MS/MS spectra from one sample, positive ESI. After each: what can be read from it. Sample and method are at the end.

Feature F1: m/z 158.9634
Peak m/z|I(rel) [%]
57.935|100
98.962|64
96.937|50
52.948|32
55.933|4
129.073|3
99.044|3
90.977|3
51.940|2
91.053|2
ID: Likely inorganic or metal-containing ion. Confidence 0.80.

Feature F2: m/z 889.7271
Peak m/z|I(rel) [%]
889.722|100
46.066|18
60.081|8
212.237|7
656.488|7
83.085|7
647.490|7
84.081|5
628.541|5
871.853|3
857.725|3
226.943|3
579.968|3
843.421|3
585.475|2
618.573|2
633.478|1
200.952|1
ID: Low-mass fragments fit 84.081 C5H10N+, 83.085 C6H11+, 60.081 C3H10N+, 46.066 C2H8N+. Formula: undetermined. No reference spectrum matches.

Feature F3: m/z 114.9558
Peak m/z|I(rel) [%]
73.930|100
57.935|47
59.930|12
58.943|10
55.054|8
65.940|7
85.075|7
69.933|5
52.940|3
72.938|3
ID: Likely inorganic or metal-containing ion. Confidence 0.80.

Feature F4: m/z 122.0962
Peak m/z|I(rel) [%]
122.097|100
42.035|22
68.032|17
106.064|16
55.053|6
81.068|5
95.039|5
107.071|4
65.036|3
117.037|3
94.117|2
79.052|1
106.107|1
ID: C8H12N+; most likely C8H11N as [M+H]+. No structure assigned.

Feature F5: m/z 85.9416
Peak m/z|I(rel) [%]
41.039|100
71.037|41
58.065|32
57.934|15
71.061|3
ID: Formula: undetermined. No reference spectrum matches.

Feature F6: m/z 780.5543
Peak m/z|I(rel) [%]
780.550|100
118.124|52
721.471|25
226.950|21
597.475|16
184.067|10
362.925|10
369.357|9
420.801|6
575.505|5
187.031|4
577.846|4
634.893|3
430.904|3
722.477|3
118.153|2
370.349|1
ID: Best ion formula, uncertain: C44H79NO8P+.

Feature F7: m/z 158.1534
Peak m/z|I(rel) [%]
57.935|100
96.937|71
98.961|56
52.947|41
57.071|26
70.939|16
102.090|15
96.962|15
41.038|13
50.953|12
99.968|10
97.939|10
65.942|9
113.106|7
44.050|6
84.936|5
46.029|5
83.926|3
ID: Best ion formula, uncertain: C9H20NO+. The call may need more than this one scan. Much of the strong signal is not assigned to this ion.

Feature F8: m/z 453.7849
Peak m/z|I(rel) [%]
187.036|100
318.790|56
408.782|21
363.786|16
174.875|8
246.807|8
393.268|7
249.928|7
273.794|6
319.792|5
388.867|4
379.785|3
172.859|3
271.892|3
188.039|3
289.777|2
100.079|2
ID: Likely inorganic or metal-containing ion. Confidence 0.80.

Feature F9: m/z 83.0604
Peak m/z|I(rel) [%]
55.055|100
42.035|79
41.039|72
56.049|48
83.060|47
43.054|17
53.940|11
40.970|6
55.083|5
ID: Composition C4H7N2+; not identified further. Confidence 1.00.
Fragment ions: m/z 83.060 precursor | m/z 56.049 C3H6N+ loss of HCN | m/z 43.054 C3H7+ loss of CN2 | m/z 42.035 C2H4N+ loss of C2H3N | m/z 41.039 C3H5+ loss of CH2N2

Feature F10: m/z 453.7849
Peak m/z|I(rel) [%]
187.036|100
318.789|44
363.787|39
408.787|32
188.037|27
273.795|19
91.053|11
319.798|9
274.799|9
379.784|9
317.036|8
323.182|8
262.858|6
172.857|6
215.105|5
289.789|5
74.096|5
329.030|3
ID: Likely inorganic or metal-containing ion. Confidence 0.80.

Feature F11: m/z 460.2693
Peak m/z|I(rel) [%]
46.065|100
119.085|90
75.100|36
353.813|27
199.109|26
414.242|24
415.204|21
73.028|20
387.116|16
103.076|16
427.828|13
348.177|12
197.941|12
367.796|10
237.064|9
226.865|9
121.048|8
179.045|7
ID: Low-mass fragments fit 73.028 C3H5O2+, 46.065 C2H8N+. Formula: undetermined. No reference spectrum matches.

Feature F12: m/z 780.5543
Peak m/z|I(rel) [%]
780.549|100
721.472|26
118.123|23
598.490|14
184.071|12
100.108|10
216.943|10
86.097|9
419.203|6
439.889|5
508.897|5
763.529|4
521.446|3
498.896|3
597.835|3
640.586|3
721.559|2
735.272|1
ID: Composition C44H79NO8P+; not identified further.

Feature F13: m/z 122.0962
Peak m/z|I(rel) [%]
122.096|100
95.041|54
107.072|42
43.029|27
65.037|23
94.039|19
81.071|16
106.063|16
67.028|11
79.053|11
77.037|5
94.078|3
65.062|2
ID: C8H12N+; most likely C8H11N as [M+H]+. No structure assigned.

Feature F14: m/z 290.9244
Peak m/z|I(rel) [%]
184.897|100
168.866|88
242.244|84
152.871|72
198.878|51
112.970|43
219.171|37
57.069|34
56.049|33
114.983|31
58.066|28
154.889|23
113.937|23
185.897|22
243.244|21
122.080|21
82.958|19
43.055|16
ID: Low-mass fragments fit 58.066 C3H8N+, 57.069 C4H9+, 56.049 C3H6N+, 43.055 C3H7+. Formula: undetermined. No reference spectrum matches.

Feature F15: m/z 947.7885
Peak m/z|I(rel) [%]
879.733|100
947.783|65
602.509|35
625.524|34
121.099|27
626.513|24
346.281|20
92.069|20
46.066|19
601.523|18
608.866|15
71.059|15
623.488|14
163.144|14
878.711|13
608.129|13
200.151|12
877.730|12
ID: Low-mass fragments fit 92.069 C3H10NO2+, 46.066 C2H8N+. Formula: undetermined. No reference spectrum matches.

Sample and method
Organism or sample type: Homo sapiens
Instrument: 6545 Q-TOF LC/MS
Study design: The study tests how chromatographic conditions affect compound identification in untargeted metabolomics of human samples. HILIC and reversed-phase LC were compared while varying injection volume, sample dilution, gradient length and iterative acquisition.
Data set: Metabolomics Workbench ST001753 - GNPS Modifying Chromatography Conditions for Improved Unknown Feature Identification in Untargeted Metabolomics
Keywords: GNPS
